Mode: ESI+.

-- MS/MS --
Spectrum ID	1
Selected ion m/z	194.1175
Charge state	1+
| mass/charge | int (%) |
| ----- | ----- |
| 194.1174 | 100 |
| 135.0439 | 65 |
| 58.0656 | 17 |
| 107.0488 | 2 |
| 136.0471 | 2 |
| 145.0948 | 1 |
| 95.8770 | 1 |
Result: Tentatively (4-carboxyphenyl)methyl-trimethylazanium, C[N+](C)(C)Cc1ccc(C(=O)O)cc1 (C11H16NO2, [M]+). Estimated probability 0.58. Observed at 0.1 min.
Peak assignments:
- m/z 194.1174 C11H16NO2+ precursor
- m/z 135.0439 C8H7O2+ (loss of C3H9N)
- m/z 58.0656 C3H8N+
Candidates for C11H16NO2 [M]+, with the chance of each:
- (4-carboxyphenyl)methyl-trimethylazanium, C[N+](C)(C)Cc1ccc(C(=O)O)cc1 (0.58)
- (3-carboxyphenyl)methyl-trimethylazanium, C[N+](C)(C)Cc1cccc(C(=O)O)c1 (0.06)
- none of these (0.36)

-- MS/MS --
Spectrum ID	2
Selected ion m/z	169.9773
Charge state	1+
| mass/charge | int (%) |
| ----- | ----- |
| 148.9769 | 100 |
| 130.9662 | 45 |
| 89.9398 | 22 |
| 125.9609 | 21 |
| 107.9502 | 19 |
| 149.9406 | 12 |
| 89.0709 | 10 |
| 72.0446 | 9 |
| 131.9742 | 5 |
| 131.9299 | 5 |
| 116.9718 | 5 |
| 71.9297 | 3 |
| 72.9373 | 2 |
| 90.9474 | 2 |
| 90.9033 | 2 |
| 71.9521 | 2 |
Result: Likely inorganic or metal-containing ion. Estimated probability 0.80. Observed at 0.1 min.

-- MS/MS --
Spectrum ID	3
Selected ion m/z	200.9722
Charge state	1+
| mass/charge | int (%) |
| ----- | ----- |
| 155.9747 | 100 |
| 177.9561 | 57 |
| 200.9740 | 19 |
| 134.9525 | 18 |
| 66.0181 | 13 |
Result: Likely inorganic or metal-containing ion. Estimated probability 0.65. Observed at 0.1 min.

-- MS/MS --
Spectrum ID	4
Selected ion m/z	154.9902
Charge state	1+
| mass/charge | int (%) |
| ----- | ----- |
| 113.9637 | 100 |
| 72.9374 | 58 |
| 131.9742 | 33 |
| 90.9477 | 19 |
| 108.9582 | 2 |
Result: Likely inorganic or metal-containing ion. Estimated probability 0.80. Observed at 0.1 min.

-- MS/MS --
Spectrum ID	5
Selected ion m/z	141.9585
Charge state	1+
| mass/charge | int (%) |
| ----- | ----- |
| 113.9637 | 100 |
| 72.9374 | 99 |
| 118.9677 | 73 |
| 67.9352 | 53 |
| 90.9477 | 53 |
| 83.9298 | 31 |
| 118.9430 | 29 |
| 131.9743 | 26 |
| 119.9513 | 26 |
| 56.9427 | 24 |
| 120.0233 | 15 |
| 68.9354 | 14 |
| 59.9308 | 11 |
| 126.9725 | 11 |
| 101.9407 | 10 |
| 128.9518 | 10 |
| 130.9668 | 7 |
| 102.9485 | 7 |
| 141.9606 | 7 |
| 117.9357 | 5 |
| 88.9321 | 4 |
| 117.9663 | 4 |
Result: Likely inorganic or metal-containing ion. Estimated probability 0.80. Observed at 0.0 min.

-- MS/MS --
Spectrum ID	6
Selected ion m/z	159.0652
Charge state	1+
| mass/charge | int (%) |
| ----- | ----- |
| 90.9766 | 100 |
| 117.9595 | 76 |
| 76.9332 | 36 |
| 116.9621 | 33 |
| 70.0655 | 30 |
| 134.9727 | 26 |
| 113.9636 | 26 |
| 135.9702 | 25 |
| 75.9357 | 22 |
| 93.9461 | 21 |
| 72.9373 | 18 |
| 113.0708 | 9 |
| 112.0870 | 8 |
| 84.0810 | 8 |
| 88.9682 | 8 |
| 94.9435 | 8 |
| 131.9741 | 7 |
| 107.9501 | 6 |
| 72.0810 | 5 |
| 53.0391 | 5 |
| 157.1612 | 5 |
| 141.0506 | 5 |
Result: Likely inorganic or metal-containing ion. This scan alone may not settle the call. Estimated probability 0.78. Observed at 0.2 min.

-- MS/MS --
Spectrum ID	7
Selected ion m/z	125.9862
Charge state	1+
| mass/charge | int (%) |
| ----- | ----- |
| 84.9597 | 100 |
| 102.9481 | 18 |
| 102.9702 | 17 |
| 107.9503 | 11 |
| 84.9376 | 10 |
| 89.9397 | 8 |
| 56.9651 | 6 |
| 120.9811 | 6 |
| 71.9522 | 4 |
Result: Likely inorganic or metal-containing ion. Estimated probability 0.80. Observed at 0.1 min.

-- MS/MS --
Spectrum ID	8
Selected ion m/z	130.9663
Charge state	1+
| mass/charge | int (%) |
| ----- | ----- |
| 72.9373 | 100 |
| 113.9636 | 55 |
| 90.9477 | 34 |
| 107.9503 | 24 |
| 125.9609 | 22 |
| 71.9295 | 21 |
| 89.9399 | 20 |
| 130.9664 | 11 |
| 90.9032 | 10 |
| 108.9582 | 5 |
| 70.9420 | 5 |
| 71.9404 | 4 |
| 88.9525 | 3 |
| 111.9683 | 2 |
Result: Likely inorganic or metal-containing ion. Estimated probability 0.80. Observed at 0.0 min.

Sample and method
Source: Rattus
Acquired on: Q Exactive
Preparation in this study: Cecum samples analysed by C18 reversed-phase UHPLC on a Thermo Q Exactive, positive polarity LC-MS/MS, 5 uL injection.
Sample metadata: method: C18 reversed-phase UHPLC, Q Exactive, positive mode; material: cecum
Data set: SEED - Rat Cecum
Tags: SEED, CMI, rat, cecum
